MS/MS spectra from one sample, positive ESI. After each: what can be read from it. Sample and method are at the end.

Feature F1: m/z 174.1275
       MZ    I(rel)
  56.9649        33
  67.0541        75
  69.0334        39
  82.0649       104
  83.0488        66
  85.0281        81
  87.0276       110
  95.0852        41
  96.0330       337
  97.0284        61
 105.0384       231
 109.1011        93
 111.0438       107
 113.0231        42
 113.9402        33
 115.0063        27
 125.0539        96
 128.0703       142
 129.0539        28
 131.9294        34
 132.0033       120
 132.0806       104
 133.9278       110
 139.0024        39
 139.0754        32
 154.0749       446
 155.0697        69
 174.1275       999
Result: Ion formula probably C12H16N+. Much of the strong signal is not assigned to this ion. It comes off at 2.0 min.

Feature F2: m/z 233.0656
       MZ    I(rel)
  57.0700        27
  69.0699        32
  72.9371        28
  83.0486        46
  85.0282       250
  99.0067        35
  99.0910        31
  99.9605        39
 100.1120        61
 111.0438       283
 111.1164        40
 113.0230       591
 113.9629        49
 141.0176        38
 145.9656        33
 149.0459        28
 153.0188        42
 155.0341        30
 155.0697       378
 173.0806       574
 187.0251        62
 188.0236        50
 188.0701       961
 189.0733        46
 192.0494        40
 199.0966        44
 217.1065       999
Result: Small ions: 113.0230 C5H5O3+, 111.0438 C6H7O2+, 85.0282 C4H5O2+. No confident formula. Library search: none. It comes off at 2.3 min.

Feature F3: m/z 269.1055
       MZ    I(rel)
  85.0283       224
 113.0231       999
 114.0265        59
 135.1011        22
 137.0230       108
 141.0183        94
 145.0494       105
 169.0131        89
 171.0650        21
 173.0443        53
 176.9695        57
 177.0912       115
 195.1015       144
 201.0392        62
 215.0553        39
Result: Likely formula C9H14O8 ([M+NH4]+, ion C9H18NO8+). What was isolated is the M+1 isotope of that ion. (p = 0.80). It comes off at 2.4 min.

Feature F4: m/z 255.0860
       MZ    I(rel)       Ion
  51.9073        45
  52.0453        48
  61.0399        81
  82.0127        74
  85.0286        65 C4H5O2+
  89.0599       764 C4H9O2+
 105.0333        74  C7H5O+
 113.9636       119
 123.0430        72 C7H7O2+
 133.0861       482
 148.9582        63
 149.0233       412 C8H5O3+
 153.0183       999 C7H5O4+
 153.0551        90 C8H9O3+
 157.0837        85
 163.0760       121 C10H11O2+ (loss of C2H4O4)
 172.9753       100
 174.9690       290
 178.0914        73
 181.0493       567 C9H9O4+ (loss of C3H6O2)
 186.9681        76
 201.1358        75
 214.2173       236
 239.1493       147
Result: Ion formula probably C12H15O6+. (p = 0.70). It comes off at 2.0 min.

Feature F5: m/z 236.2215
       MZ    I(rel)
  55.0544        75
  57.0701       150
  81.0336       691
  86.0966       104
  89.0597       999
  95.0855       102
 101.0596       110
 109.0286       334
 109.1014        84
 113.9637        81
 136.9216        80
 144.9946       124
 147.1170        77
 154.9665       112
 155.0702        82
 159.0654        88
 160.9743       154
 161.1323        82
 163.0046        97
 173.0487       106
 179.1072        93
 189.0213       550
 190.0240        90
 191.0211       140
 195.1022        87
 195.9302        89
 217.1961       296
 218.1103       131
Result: Ion formula probably C12H30NO3+. It comes off at 2.4 min.

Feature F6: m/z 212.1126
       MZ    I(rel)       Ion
  69.0337        28
  81.0334       999  C5H5O+
  82.0367        21
  84.9596       143
  89.0594        37
  95.0490        21
  95.0852        39
  99.0439        59 C5H7O2+
 105.0334        52  C7H5O+
 109.0283       461 C6H5O2+
 110.0315        22
 113.0593        35
 113.9633        43
 125.9858        38
 127.0389        86 C6H7O3+ (loss of CH11NO3)
 129.9345        35
 141.0547        41 C7H9O3+ (loss of H9NO3)
 149.0597       117
 153.0541        42
 159.0641        29
 163.0386        36
 167.0701       317
 168.0737        81
 195.0858       107 C7H15O6+ (loss of NH3)
 195.1236        29
Result: [M+NH4]+ of C7H14O6; probably Quebrachitol, COC1C(O)C(O)C(O)C(O)C1O or a near isomer. (p = 0.73). It comes off at 2.3 min.
Structure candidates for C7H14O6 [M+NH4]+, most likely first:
Quebrachitol, COC1C(O)C(O)C(O)C(O)C1O, p=0.36
5-(hydroperoxymethyl)cyclohexane-1,2,3,5-tetrol, OOCC1(O)CC(O)C(O)C(O)C1, p=0.06
none of these, p=0.58

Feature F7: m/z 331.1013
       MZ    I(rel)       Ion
  75.0259        35
  81.0333        32
  85.0285        25
  91.0542       535   C7H7+
  92.0574        52
  97.0285        48 C5H5O2+
  98.9840       250
 123.0444        29
 125.0597        26
 137.0232       999 C7H5O3+
 149.0233       320 C8H5O3+
 149.0598       164 C9H9O2+
 151.0387       728 C8H7O3+
 214.9298        26
 244.9984        26
Result: Ion formula probably C14H19O9+. (p = 0.68). It comes off at 2.3 min.

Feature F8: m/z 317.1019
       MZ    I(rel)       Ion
  53.9471        47
  87.0439        76 C4H7O2+
 107.0488       102  C7H7O+
 111.0435        72 C6H7O2+
 113.8676        81
 123.0434        61 C7H7O2+
 132.0371        59
 133.1775        65
 135.0438       999 C8H7O2+
 137.0231       357 C7H5O3+
 137.0602        91 C8H9O2+
 145.0953        80
 147.0436       106 C9H7O2+
 149.0601        76 C9H9O2+
 153.0184       110 C7H5O4+
 153.0552       111 C8H9O3+
 154.0214        81
 163.0385       291 C9H7O3+
 165.0547       117 C9H9O3+
 167.0705       100 C9H11O3+
 179.0705       338 C10H11O3+
 194.2246        58
 229.0856       104 C14H13O3+ (loss of C3H4O3)
 256.9297       116
 257.0816        79 C15H13O4+ (loss of C2H4O2)
 258.9274        83
 317.1005        76 C17H17O6+ (precursor)
Result: Likely formula C17H16O6 ([M+H]+, ion C17H17O6+). (p = 0.89). It comes off at 2.2 min.
Structure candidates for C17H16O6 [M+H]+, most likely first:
COc1cc(C2COc3cc(O)ccc3C2=O)cc(OC)c1O, p=0.10
violanone, COc1ccc(C2COc3cc(O)ccc3C2=O)c(OC)c1O, p=0.09
COc1cc(C2COc3cc(O)ccc3C2=O)cc(O)c1OC (in silico), p=0.08
none of these, p=0.73

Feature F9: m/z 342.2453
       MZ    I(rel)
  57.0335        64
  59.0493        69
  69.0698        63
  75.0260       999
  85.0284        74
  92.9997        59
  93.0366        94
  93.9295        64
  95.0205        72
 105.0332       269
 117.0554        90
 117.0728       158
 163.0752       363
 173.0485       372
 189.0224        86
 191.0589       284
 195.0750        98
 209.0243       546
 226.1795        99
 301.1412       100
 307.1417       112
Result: Small ions: 85.0284 C4H5O2+, 69.0698 C5H9+, 59.0493 C3H7O+, 57.0335 C3H5O+. No confident formula. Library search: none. It comes off at 2.0 min.

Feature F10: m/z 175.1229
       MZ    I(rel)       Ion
  78.9968        28
 106.9919        39
 111.0440        21
 115.0388        20
 120.0806        52 C8H10N+ (loss of C3H5N)
 132.0806       212 C9H10N+ (loss of C2H5N)
 133.0839        26
 133.9270       153
 144.0806       999 C10H10N+ (loss of CH5N)
 145.0841        95
 158.0024        31
Result: Likely N-Methyltryptamine, CNCCc1c[nH]c2ccccc12 (C11H14N2, [M+H]+). Likely class: Indoles and derivatives. (p = 0.78). It comes off at 2.2 min.
Structure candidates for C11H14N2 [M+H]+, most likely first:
N-Methyltryptamine, CNCCc1c[nH]c2ccccc12, p=0.78
none of these, p=0.22

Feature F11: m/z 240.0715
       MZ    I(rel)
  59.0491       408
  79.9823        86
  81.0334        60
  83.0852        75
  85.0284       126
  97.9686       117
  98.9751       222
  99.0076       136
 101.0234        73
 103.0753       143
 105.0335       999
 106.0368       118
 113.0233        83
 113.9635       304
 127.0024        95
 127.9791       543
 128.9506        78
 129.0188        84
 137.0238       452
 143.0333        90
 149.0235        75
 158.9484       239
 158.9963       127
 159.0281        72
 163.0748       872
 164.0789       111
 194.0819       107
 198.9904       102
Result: The ion is C7H14NO8+. This scan alone may not settle the call. Much of the strong signal is not assigned to this ion. It comes off at 2.3 min.

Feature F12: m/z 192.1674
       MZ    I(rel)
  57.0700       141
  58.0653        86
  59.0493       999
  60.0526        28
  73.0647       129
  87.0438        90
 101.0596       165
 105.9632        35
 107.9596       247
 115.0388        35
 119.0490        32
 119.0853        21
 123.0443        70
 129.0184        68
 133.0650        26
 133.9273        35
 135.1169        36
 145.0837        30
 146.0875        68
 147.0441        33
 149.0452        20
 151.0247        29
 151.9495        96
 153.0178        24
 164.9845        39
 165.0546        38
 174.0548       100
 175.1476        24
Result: Likely formula C10H22O3 ([M+H]+, ion C10H23O3+). Likely class: Organooxygen compounds. What was isolated is the M+1 isotope of that ion. (p = 0.84). It comes off at 2.5 min.

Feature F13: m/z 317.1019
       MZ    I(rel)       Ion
  60.9981        32
  81.0333        57  C5H5O+
  87.8757        34
  87.8968        32
 106.1283        39
 107.0493        50  C7H7O+
 119.1275        38
 121.0282        41 C7H5O2+
 135.0439       692 C8H7O2+
 137.0232       999 C7H5O3+
 150.0630        60
 153.0180        71 C7H5O4+
 153.0553        50 C8H9O3+
 155.0339       145 C7H7O4+
 163.0392       223 C9H7O3+
 179.0706       156 C10H11O3+
 231.9778        67
 257.0806        67 C15H13O4+ (loss of C2H4O2)
 281.0653        41
 300.6999        42
Result: Likely formula C17H16O6 ([M+H]+, ion C17H17O6+). (p = 0.87). It comes off at 2.5 min.

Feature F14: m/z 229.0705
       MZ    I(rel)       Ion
  55.9345        50
  84.9596       151
 101.9645       155
 105.0334       175  C7H5O+
 109.0288        54 C6H5O2+
 109.1012        66
 113.9636       413
 115.9642       136
 116.9634       153
 123.0435        45 C7H7O2+
 128.9510        56
 137.0232       186 C7H5O3+ (loss of C3H8O3)
 141.0546       220 C7H9O3+ (loss of C3H4O3)
 141.9586       136
 145.9298       176
 145.9540       158
 149.0599        72 C9H9O2+ (loss of CH4O4)
 151.0390       434 C8H7O3+ (loss of C2H6O3)
 163.9400       163
 165.0541        55 C9H9O3+ (loss of CH2O2 + H2O)
 167.0340       133 C8H7O4+ (loss of C2H6O2)
 167.0701       999 C9H11O3+ (loss of CH2O3)
 169.0490        46 C8H9O4+ (loss of C2H4O2)
 182.0450       176
 183.1123       140
 193.0498       135 C10H9O4+ (loss of 2 H2O)
 210.0401       142
 211.1085        69
Result: Ion formula probably C10H13O6+. (p = 0.82). It comes off at 2.4 min.

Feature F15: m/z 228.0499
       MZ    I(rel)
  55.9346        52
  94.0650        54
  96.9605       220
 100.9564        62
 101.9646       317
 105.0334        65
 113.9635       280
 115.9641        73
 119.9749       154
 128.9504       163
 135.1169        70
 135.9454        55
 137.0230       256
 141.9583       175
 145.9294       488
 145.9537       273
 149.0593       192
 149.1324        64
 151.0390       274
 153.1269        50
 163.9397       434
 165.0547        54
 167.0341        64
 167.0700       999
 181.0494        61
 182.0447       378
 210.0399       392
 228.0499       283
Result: Likely formula C9H9NO6 ([M+H]+, ion C9H10NO6+). Much of the strong signal is not assigned to this ion. It comes off at 2.3 min.

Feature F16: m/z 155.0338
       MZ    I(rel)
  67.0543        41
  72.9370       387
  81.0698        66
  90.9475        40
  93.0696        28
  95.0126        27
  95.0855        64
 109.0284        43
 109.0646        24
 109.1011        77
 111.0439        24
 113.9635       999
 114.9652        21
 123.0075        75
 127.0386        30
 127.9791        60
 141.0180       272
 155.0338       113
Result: The ion is C7H7O4+. Much of the strong signal is not assigned to this ion. It comes off at 2.2 min.

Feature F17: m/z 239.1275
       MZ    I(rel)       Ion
  59.0493       222  C3H7O+
  69.0697        34
  85.0283        55 C4H5O2+
  89.0597        56 C4H9O2+
  91.0968        34
  95.0854        46  C7H11+
  98.9753       164
  99.0077        67 C4H3O3+
 101.0598        40
 105.0334       999  C7H5O+
 115.9885        37
 116.8414        36
 125.0238        54 C6H5O3+
 129.0180        42 C5H5O4+
 137.0232       450 C7H5O3+
 147.1179        40
 149.0596        73 C9H9O2+ (loss of C4H10O2)
 153.9200        38
 158.9967       229
 159.0286        45
 163.0751       738 C10H11O2+ (loss of C3H8O2)
 164.0785        39
 179.8594        41
 193.0161        41
 221.0841        62
Result: Likely formula C13H18O4 ([M+H]+, ion C13H19O4+). (p = 0.87). It comes off at 2.4 min.

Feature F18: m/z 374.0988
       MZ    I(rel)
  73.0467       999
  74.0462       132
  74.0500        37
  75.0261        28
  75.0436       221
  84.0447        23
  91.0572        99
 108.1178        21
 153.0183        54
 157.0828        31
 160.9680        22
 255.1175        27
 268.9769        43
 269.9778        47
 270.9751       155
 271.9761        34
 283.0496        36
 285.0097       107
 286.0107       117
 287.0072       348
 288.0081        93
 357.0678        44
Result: Likely metal adduct ion. (p = 0.53). It comes off at 1.9 min.

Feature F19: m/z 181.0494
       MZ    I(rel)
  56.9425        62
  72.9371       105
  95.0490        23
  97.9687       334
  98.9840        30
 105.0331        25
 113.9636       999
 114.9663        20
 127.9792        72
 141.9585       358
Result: Ion formula probably C9H9O4+. This scan alone may not settle the call. Much of the strong signal is not assigned to this ion. It comes off at 1.9 min.

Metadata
Organisms in the study include: Aspergillaceae sp., Meruliaceae sp.
Mass spectrometer: Q Exactive Plus
This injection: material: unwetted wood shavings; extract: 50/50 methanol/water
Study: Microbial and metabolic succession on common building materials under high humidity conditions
